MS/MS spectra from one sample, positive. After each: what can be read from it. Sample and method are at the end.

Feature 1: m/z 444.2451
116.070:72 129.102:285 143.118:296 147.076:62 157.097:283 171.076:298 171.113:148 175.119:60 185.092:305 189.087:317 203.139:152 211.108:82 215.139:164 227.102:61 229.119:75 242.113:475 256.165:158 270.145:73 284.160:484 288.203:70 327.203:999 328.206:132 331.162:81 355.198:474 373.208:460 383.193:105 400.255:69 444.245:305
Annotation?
Likely formula C19H33N5O7 ([M+H]+, ion C19H34N5O7+). tR 0.8 min.
Annotated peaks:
  116.070: C5H10NO2+
  129.102: C6H13N2O+
  143.118: C7H15N2O+
  147.076: C5H11N2O3+
  157.097: C7H13N2O2+
  171.076: C7H11N2O3+
  171.113: C8H15N2O2+
  175.119: C6H15N4O2+
  185.092: C8H13N2O3+
  189.087: C7H13N2O4+
  203.139: C9H19N2O3+
  211.108: C10H15N2O3+
  215.139: C10H19N2O3+
  227.102: C10H15N2O4+
  229.119: C10H17N2O4+
  242.113: C10H16N3O4+
  256.165: C12H22N3O3+
  270.145: C12H20N3O4+
  284.160: C13H22N3O4+
  288.203: C12H26N5O3+
  327.203: C15H27N4O4+
  331.162: C13H23N4O6+
  355.198: C16H27N4O5+ (loss of C3H7NO2)
  373.208: C16H29N4O6+ (loss of C3H5NO)
  383.193: C17H27N4O6+ (loss of C2H7NO)
  400.255: C18H34N5O5+ (loss of CO2)
  444.245: precursor

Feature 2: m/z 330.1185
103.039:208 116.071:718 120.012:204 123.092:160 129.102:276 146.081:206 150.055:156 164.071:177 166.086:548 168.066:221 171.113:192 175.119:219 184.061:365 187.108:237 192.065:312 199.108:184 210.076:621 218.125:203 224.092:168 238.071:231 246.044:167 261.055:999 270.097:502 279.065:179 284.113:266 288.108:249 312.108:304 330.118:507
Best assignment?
The ion is C14H20NO8+. tR 1.0 min.
Annotated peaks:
  103.039: C4H7O3+
  116.071: C5H10NO2+
  146.081: C6H12NO3+
  150.055: C8H8NO2+
  164.071: C9H10NO2+
  166.086: C9H12NO2+
  168.066: C8H10NO3+
  184.061: C8H10NO4+
  192.065: C10H10NO3+
  210.076: C10H12NO4+
  224.092: C11H14NO4+
  238.071: C11H12NO5+ (loss of C3H8O3)
  270.097: C12H16NO6+ (loss of C2H4O2)
  284.113: C13H18NO6+ (loss of CH2O2)
  288.108: C12H18NO7+ (loss of C2H2O)
  312.108: C14H18NO7+ (loss of H2O)
  330.118: precursor

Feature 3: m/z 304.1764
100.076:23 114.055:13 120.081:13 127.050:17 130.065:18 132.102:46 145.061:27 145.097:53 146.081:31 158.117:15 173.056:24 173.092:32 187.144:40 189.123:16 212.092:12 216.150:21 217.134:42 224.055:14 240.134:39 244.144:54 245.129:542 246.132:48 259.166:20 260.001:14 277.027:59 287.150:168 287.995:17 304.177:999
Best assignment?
Tentatively N=C(N)NCCCC1NC(=O)C(Cc2ccccc2)NC1=O or a related isomer (C15H21N5O2, [M+H]+). tR 1.1 min.
Annotated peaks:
  100.076: C5H10NO+
  132.102: C6H14NO2+
  145.097: C6H13N2O2+
  187.144: C9H19N2O2+
  217.134: C13H17N2O+ (loss of C2H5N3O)
  244.144: C14H18N3O+ (loss of CH4N2O)
  245.129: C14H17N2O2+ (loss of CH5N3)
  287.150: C15H19N4O2+ (loss of NH3)
  304.177: precursor
Structure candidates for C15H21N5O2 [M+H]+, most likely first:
  N=C(N)NCCCC1NC(=O)C(Cc2ccccc2)NC1=O: 0.62
  none of these: 0.38

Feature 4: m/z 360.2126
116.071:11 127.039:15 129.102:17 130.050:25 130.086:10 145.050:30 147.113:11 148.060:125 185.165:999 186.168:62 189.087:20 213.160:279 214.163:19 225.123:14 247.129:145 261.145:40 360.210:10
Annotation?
Likely formula C16H29N3O6 ([M+H]+, ion C16H30N3O6+). Class: Polypeptides. tR 0.6 min.
Annotated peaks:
  148.060: C5H10NO4+
  185.165: C10H21N2O+
  213.160: C11H21N2O2+
  247.129: C10H19N2O5+
  261.145: C11H21N2O5+ (loss of C5H9NO)
  360.210: precursor
Structure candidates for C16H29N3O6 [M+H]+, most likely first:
  Leu-Val-Glu, CC(C)CC(N)C(=O)NC(C(=O)NC(CCC(=O)O)C(=O)O)C(C)C: 0.07
  Ile-Val-Glu, CCC(C)C(N)C(=O)NC(C(=O)NC(CCC(=O)O)C(=O)O)C(C)C: 0.05
  none of these: 0.88

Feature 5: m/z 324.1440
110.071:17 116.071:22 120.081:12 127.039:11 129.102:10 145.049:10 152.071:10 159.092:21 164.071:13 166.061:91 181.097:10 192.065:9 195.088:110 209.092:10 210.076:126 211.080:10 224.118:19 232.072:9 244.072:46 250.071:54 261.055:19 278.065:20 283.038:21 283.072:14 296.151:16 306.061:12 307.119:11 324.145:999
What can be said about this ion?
By mass alone: 159.092 C10H11N2+, 152.071 C8H10NO2+, 127.039 C6H7O3+, 120.081 C8H10N+, 116.071 C5H10NO2+, 110.071 C5H8N3+. Often a marker: 159.092 (tryptophan immonium); isomers are possible. tR 1.0 min.

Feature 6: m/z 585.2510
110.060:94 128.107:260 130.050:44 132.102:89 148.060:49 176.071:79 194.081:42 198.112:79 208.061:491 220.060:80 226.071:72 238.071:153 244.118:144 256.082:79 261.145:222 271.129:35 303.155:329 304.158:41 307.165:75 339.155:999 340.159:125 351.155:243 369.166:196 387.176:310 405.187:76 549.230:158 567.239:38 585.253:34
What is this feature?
Best ion formula, uncertain: C23H41N2O15+. A better scan would help confirm this. tR 1.2 min.
Annotated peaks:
  110.060: C6H8NO+
  128.107: C7H14NO+
  130.050: C5H8NO3+
  132.102: C6H14NO2+
  148.060: C5H10NO4+
  176.071: C10H10NO2+
  194.081: C10H12NO3+
  198.112: C10H16NO3+
  208.061: C10H10NO4+
  220.060: C11H10NO4+
  226.071: C10H12NO5+
  238.071: C11H12NO5+
  244.118: C11H18NO5+
  256.082: C11H14NO6+
  261.145: C11H21N2O5+
  303.155: C13H23N2O6+
  307.165: C16H23N2O4+
  387.176: C17H27N2O8+
  405.187: C17H29N2O9+
  549.230: C23H37N2O13+ (loss of 2 H2O)
  585.253: precursor

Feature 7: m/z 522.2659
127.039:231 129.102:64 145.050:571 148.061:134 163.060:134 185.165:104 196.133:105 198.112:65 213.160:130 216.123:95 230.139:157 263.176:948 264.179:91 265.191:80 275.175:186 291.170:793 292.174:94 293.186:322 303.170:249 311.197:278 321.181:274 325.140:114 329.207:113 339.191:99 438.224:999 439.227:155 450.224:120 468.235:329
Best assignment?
Mass differences fit 3 H2O to 468.235. By mass alone: 148.061 C5H10NO4+, 145.050 C6H9O4+, 129.102 C6H13N2O+, 127.039 C6H7O3+. tR 0.6 min.

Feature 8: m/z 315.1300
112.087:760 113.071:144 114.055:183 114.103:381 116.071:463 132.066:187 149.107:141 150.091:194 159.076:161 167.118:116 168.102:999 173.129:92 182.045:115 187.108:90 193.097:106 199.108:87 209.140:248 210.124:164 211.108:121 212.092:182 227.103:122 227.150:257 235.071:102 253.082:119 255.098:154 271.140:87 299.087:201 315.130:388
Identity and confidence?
Best ion formula, uncertain: C12H19N4O6+. tR 0.6 min.
Annotated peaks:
  112.087: C5H10N3+
  113.071: C5H9N2O+
  114.055: C5H8NO2+
  114.103: C5H12N3+
  116.071: C5H10NO2+
  132.066: C5H10NO3+
  149.107: C9H13N2+
  150.091: C9H12NO+
  159.076: C6H11N2O3+
  167.118: C9H15N2O+
  168.102: C9H14NO2+
  173.129: C8H17N2O2+
  182.045: C8H8NO4+
  187.108: C8H15N2O3+
  193.097: C10H13N2O2+
  199.108: C9H15N2O3+
  209.140: C10H17N4O+
  210.124: C10H16N3O2+
  211.108: C10H15N2O3+
  212.092: C10H14NO4+
  227.103: C10H15N2O4+ (loss of C2H4N2O2)
  227.150: C10H19N4O2+ (loss of C2O4)
  235.071: C11H11N2O4+ (loss of CH8N2O2)
  253.082: C11H13N2O5+ (loss of CH6N2O)
  255.098: C11H15N2O5+ (loss of CH4N2O)
  271.140: C11H19N4O4+ (loss of CO2)
  315.130: precursor

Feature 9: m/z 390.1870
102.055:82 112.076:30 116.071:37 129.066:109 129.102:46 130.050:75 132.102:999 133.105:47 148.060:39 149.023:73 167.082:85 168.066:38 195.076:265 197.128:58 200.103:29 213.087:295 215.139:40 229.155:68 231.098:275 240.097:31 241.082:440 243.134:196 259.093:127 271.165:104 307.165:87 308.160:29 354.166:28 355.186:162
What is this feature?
Tentatively Glu-Ile-Glu, CCC(C)C(NC(=O)C(N)CCC(=O)O)C(=O)NC(CCC(=O)O)C(=O)O or a related isomer (C16H27N3O8, [M+H]+). tR 1.2 min.
Annotated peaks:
  102.055: C4H8NO2+
  129.066: C5H9N2O2+
  129.102: C6H13N2O+
  130.050: C5H8NO3+
  132.102: C6H14NO2+
  149.023: C8H5O3+
  167.082: C8H11N2O2+
  195.076: C9H11N2O3+
  197.128: C10H17N2O2+
  213.087: C9H13N2O4+
  229.155: C11H21N2O3+
  231.098: C9H15N2O5+
  241.082: C10H13N2O5+
  243.134: C11H19N2O4+
  259.093: C10H15N2O6+
  271.165: C13H23N2O4+

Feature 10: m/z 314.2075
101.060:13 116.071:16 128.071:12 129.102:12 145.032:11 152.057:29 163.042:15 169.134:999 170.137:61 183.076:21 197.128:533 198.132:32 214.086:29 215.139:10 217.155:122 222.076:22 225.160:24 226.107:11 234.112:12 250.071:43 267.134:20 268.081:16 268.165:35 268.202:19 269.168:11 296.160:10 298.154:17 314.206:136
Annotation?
Likely Pro-Val-Val, CC(C)C(NC(=O)C(NC(=O)C1CCCN1)C(C)C)C(=O)O or a close isomer (C15H27N3O4, [M+H]+). tR 1.2 min.
Annotated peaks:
  169.134: C9H17N2O+
  197.128: C10H17N2O2+
  217.155: C10H21N2O3+ (loss of C5H7NO)
  314.206: precursor
Structure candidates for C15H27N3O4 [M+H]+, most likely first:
  Pro-Val-Val, CC(C)C(NC(=O)C(NC(=O)C1CCCN1)C(C)C)C(=O)O: 0.78
  none of these: 0.22

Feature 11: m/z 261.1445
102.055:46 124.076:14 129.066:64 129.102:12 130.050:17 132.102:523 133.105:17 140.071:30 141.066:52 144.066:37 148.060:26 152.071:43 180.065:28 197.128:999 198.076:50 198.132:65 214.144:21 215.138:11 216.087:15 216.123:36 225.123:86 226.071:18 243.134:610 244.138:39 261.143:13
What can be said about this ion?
Tentatively Glu-Leu, CC(C)CC(NC(=O)C(N)CCC(=O)O)C(=O)O or a related isomer (C11H20N2O5, [M+H]+). tR 0.7 min.
Annotated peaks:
  102.055: C4H8NO2+
  129.066: C5H9N2O2+
  132.102: C6H14NO2+
  141.066: C6H9N2O2+
  152.071: C8H10NO2+
  197.128: C10H17N2O2+ (loss of CH2O2 + H2O)
  198.076: C9H12NO4+ (loss of C2H9NO)
  225.123: C11H17N2O3+ (loss of 2 H2O)
  243.134: C11H19N2O4+ (loss of H2O)
  261.143: precursor
Structure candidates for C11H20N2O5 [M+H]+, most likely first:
  Glu-Leu, CC(C)CC(NC(=O)C(N)CCC(=O)O)C(=O)O: 0.34
  glutamylisoleucine, CCC(C)C(NC(=O)C(N)CCC(=O)O)C(=O)O: 0.05
  none of these: 0.61

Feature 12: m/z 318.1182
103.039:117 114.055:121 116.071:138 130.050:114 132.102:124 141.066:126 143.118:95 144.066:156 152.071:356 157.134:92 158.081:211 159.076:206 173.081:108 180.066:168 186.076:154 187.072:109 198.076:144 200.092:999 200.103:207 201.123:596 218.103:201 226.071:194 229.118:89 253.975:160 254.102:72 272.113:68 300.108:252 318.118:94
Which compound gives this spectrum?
Likely formula C13H19NO8 ([M+H]+, ion C13H20NO8+). tR 0.7 min.
Annotated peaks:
  103.039: C4H7O3+
  114.055: C5H8NO2+
  116.071: C5H10NO2+
  130.050: C5H8NO3+
  132.102: C6H14NO2+
  144.066: C6H10NO3+
  152.071: C8H10NO2+
  158.081: C7H12NO3+
  173.081: C8H13O4+
  180.066: C9H10NO3+
  186.076: C8H12NO4+
  198.076: C9H12NO4+
  200.092: C9H14NO4+
  218.103: C9H16NO5+
  226.071: C10H12NO5+ (loss of C3H8O3)
  254.102: C12H16NO5+ (loss of CH2O2 + H2O)
  272.113: C12H18NO6+ (loss of CH2O2)
  300.108: C13H18NO7+ (loss of H2O)
  318.118: precursor

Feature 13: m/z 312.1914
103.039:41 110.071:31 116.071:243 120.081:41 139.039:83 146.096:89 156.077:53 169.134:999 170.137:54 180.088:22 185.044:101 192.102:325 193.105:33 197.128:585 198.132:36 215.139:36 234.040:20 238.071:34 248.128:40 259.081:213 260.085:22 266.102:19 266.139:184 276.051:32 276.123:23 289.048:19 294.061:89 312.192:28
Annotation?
Tentatively Pro-Val-Pro, CC(C)C(NC(=O)C1CCCN1)C(=O)N1CCCC1C(=O)O or a related isomer (C15H25N3O4, [M+H]+). tR 0.9 min.
Annotated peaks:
  103.039: C4H7O3+
  116.071: C5H10NO2+
  120.081: C8H10N+
  139.039: C7H7O3+
  146.096: C10H12N+
  156.077: C6H10N3O2+
  169.134: C9H17N2O+
  192.102: C11H14NO2+
  197.128: C10H17N2O2+
  266.139: C14H20NO4+ (loss of CH6N2)
  312.192: precursor
Structure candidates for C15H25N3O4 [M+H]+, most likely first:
  Pro-Val-Pro, CC(C)C(NC(=O)C1CCCN1)C(=O)N1CCCC1C(=O)O: 0.40
  Val-pro-pro, CC(C)C(N)C(=O)N1CCCC1C(=O)N1CCCC1C(=O)O: 0.11
  none of these: 0.49

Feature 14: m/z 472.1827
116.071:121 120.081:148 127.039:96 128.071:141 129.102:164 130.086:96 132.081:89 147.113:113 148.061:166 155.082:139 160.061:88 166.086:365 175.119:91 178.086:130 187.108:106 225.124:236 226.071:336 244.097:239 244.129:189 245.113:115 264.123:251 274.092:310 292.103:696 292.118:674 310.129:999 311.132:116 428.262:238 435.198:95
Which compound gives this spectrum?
Mass differences fit C6H10O5 to 310.129, C6H12O6 to 292.118. By mass alone: 160.061 C6H10NO4+, 155.082 C7H11N2O2+, 148.061 C5H10NO4+, 147.113 C6H15N2O2+, 132.081 C9H10N+, 130.086 C6H12NO2+, 129.102 C6H13N2O+, 128.071 C6H10NO2+, 127.039 C6H7O3+, 120.081 C8H10N+, 116.071 C5H10NO2+. Formula candidates: C22H26N5O7+, score 0.22. tR 0.6 min.

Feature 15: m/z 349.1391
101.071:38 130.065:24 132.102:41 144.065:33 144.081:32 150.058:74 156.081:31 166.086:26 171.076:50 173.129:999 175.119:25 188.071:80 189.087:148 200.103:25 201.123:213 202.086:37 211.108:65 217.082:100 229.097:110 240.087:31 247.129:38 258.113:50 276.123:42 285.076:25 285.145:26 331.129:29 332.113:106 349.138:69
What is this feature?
The ion is C17H21N2O6+. tR 0.9 min.

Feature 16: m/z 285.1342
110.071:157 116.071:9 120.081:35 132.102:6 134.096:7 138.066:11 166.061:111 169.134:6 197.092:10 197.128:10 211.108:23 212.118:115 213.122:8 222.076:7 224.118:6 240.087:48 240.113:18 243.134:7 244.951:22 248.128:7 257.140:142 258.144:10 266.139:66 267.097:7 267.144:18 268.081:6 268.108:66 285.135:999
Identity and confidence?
Tentatively CYCLO(-HIS-PHE), O=C1NC(Cc2cnc[nH]2)C(=O)NC1Cc1ccccc1 or a related isomer (C15H16N4O2, [M+H]+). Class: Carboxylic acids and derivatives. tR 0.8 min.
Annotated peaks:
  110.071: C5H8N3+
  116.071: C5H10NO2+
  120.081: C8H10N+
  134.096: C9H12N+
  138.066: C6H8N3O+
  166.061: C7H8N3O2+
  212.118: C13H14N3+ (loss of C2H3NO2)
  240.113: C14H14N3O+ (loss of CH3NO)
  257.140: C14H17N4O+ (loss of CO)
  268.108: C15H14N3O2+ (loss of NH3)
  285.135: precursor
Structure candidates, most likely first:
  CYCLO(-HIS-PHE), O=C1NC(Cc2cnc[nH]2)C(=O)NC1Cc1ccccc1 as [M+H]+: 0.63
  Phe-his, NC(Cc1ccccc1)C(=O)NC(Cc1cnc[nH]1)C(=O)O as [M+H-H2O]+: 0.07
  none of these: 0.30

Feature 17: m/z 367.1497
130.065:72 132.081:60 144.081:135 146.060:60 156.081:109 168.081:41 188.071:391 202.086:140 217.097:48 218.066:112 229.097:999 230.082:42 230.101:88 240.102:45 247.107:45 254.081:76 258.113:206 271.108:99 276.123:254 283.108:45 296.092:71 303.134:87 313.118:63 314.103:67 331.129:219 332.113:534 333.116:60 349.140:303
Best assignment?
Likely 1-beta-D-Glucopyranosyl-L-tryptophan, NC(Cc1cn(C2OC(CO)C(O)C(O)C2O)c2ccccc12)C(=O)O or a close isomer (C17H22N2O7, [M+H]+). tR 1.0 min.
Annotated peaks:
  130.065: C9H8N+
  132.081: C9H10N+
  144.081: C10H10N+
  146.060: C9H8NO+
  156.081: C11H10N+
  168.081: C12H10N+
  188.071: C11H10NO2+
  202.086: C12H12NO2+
  217.097: C12H13N2O2+
  218.066: C8H12NO6+
  229.097: C13H13N2O2+
  230.082: C13H12NO3+
  240.102: C15H14NO2+
  247.107: C13H15N2O3+
  254.081: C15H12NO3+
  258.113: C15H16NO3+
  271.108: C15H15N2O3+ (loss of C2H8O4)
  276.123: C15H18NO4+ (loss of C2H5NO3)
  283.108: C16H15N2O3+ (loss of CH8O4)
  296.092: C17H14NO4+ (loss of H9NO3)
  303.134: C16H19N2O4+ (loss of CH2O2 + H2O)
  313.118: C17H17N2O4+ (loss of 3 H2O)
  314.103: C17H16NO5+ (loss of 2 H2O + NH3)
  331.129: C17H19N2O5+ (loss of 2 H2O)
  332.113: C17H18NO6+ (loss of H2O + NH3)
  349.140: C17H21N2O6+ (loss of H2O)
Structure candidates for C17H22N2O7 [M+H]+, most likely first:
  Tryptophan 2-C-mannoside, NC(Cc1c(C2OC(CO)C(O)C(O)C2O)[nH]c2ccccc12)C(=O)O: 0.30
  1-beta-D-Glucopyranosyl-L-tryptophan, NC(Cc1cn(C2OC(CO)C(O)C(O)C2O)c2ccccc12)C(=O)O: 0.22
  O=C(O)C1Cc2c([nH]c3ccccc23)C(C(O)C(O)C(O)C(O)CO)N1: 0.03
  none of these: 0.45

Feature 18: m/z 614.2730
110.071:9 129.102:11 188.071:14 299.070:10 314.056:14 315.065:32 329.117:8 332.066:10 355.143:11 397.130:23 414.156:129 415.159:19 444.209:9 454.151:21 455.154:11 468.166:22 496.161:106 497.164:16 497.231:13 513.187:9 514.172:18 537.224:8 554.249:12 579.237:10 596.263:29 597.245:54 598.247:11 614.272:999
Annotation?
Mass differences fit H2O to 596.263. By mass alone: 129.102 C6H13N2O+, 110.071 C5H8N3+. Formula candidates: C31H40N3O10+, score 0.18; C32H36N7O6+, score 0.11. tR 1.1 min.

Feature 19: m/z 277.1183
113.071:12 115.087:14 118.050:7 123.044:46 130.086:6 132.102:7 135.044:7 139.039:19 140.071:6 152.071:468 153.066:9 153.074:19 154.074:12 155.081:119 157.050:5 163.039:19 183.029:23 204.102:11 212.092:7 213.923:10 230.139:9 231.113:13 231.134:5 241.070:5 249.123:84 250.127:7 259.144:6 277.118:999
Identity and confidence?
Likely JS-3, O=C1NC(Cc2ccc(O)c(O)c2)C(=O)N2CCCC12 or a close isomer (C14H16N2O4, [M+H]+). tR 0.9 min.
Annotated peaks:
  123.044: C7H7O2+
  139.039: C7H7O3+
  152.071: C8H10NO2+
  155.081: C7H11N2O2+
  163.039: C9H7O3+
  249.123: C13H17N2O3+ (loss of CO)
  277.118: precursor
Structure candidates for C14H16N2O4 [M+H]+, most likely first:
  JS-3, O=C1NC(Cc2ccc(O)c(O)c2)C(=O)N2CCCC12: 0.74
  none of these: 0.26

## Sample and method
Sample origin: Streptomyces sp. CF386
MS platform: Q Exactive
Run details: extract: methanol-water (1:1); strain: Streptomyces sp. CF386; medium: R2A; method: C18 reverse phase, positive mode, Q Exactive; material: culture supernatant
Data set: Populus trees 153 microbial isolates
Accession: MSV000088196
